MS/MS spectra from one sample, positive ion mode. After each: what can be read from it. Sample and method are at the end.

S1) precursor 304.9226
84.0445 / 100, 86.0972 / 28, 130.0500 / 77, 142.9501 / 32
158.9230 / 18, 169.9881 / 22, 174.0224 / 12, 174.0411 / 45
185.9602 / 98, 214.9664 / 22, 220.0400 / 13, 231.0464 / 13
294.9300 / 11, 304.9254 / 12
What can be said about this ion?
Tentative composition C6H7Cl2N2O4S2+. Retention time: 0.9 min.

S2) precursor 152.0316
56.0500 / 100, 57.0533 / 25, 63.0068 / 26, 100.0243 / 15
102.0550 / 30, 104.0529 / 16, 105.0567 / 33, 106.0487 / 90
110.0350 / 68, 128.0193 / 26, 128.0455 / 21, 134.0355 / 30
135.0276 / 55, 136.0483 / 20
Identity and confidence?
Tentative composition C5H7NNaO3+. Some main peaks are unassigned, so the spectrum may be mixed. Retention time: 0.4 min.

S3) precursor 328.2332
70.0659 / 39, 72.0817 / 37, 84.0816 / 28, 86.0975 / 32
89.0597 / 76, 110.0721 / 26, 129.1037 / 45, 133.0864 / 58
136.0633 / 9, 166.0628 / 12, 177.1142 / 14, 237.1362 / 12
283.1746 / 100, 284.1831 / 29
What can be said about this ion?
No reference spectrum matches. No formula scored well. Losses from the precursor: C2H7N to 283.1746. By mass alone: 89.0597 C4H9O2+, 86.0975 C5H12N+, 84.0816 C5H10N+, 72.0817 C4H10N+, 70.0659 C4H8N+. Possible markers: 89.0597 (polyethylene glycol unit), 86.0975 (leucine or isoleucine immonium), 84.0816 (lysine or pipecolate immonium). Retention time: 1.6 min.

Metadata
Sample origin: Mus musculus
Instrument: Q-Exactive
Preparation in this study: Small molecules extracted from mouse lung tissue; positive mode LC-MS/MS on a Q-Exactive.
Method: positive mode LC-MS/MS, Q-Exactive
Treatment: air control
Latitude and longitude as deposited: 32.84 N, 117.26 W
Setting: On counter
Time: 6 weeks
Medium: high-fat diet
Genotype: LDLR knockout
Material: lung tissue
Study: Mouse Lung Tissue Extract
Repository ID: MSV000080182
